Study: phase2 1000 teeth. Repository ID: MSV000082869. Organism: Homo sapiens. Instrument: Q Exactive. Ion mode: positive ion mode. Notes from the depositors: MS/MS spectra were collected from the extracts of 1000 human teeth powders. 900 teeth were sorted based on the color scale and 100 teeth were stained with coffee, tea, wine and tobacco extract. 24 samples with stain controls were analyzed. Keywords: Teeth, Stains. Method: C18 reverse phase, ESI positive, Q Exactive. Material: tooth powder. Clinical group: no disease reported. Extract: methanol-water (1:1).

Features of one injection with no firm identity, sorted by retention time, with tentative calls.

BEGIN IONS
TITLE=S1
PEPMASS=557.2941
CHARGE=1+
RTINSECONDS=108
86.0600 369 C4H8NO+
86.0965 197 C5H12N+
127.0865 208 C6H11N2O+
143.0814 177 C6H11N2O2+
155.0813 165 C7H11N2O2+
171.0763 445 C7H11N2O3+
171.1125 220 C8H15N2O2+
199.1075 181 C9H15N2O3+
387.2237 220 C17H31N4O6+
557.2932 999 precursor
END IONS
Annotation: Ion C24H41N6O9+, likely [M+H]+ of C24H40N6O9; structure open.

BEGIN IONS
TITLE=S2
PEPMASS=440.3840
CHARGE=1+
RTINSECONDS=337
84.0444 114 C4H6NO+
98.0599 58 C5H8NO+
139.1228 137 C8H15N2+
140.1068 999 C8H14NO+
157.1335 381 C8H17N2O+
185.1283 370 C9H17N2O2+
186.1123 255 C9H16NO3+
240.2068 82 C13H26N3O+
339.3004 116 C20H39N2O2+
367.2953 302 C21H39N2O3+
END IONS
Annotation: Tentatively CCCCCCCCCCCC(=O)NC(CCC(=O)NCCCC)C(=O)NCCCC or a related isomer (C25H49N3O3, [M+H]+). Class: Carboxylic acids and derivatives.
Chance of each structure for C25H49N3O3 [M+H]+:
- CCCCCCCCCCCC(=O)NC(CCC(=O)NCCCC)C(=O)NCCCC (54%)
- something else (46%)

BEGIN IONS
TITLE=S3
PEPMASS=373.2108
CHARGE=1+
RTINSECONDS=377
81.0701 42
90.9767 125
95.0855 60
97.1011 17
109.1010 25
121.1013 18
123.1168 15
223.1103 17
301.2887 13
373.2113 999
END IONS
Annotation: Small ions: 123.1168 C9H15+, 121.1013 C9H13+, 109.1010 C8H13+, 97.1011 C7H13+, 95.0855 C7H11+, 81.0701 C6H9+.

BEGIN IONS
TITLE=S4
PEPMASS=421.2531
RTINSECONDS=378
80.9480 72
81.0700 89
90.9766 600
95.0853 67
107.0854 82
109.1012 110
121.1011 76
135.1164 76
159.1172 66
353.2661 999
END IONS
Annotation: Small ions: 159.1172 C12H15+, 135.1164 C10H15+, 121.1011 C9H13+, 109.1012 C8H13+, 107.0854 C8H11+, 95.0853 C7H11+, 81.0700 C6H9+.

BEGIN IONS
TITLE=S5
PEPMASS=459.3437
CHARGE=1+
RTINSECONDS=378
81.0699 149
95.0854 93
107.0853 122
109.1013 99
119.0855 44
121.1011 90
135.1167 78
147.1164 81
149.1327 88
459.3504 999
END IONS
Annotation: Small ions: 149.1327 C11H17+, 147.1164 C11H15+, 135.1167 C10H15+, 121.1011 C9H13+, 119.0855 C9H11+, 109.1013 C8H13+, 107.0853 C8H11+, 95.0854 C7H11+, 81.0699 C6H9+. Candidate ion formulas, none certain: C24H47N2O6+, score 0.13.

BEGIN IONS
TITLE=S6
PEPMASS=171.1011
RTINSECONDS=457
83.0856 392 C6H11+
89.0710 575
93.0697 77 C7H9+
100.1121 34
107.0855 300 C8H11+
109.0648 34
111.0804 417 C7H11O+
125.0960 999 C8H13O+
153.0906 135 C9H13O2+
171.1016 186 precursor
END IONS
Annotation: Ion C9H15O3+, likely [M+H]+ of C9H14O3; structure open.
